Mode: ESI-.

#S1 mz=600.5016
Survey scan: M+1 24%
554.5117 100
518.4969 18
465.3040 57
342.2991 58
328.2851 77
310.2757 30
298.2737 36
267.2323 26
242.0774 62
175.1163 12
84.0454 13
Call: Tentative composition C35H68NO6-. The selected precursor is its M+2 isotope peak. Retention 420 s. Collision energy 30.

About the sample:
Source: Mus musculus
Instrument: Thermo Orbitrap Exploris 120
Preparation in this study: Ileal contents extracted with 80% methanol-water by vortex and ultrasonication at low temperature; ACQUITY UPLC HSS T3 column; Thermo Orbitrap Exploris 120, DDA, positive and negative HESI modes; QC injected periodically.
Material: ileal contents
Time: 8 weeks
Treatment: sodium fluoride (gavage)
Extract: 80% methanol-water
Dose: 12 mg/kg
Strain: C57BL/6J
Title: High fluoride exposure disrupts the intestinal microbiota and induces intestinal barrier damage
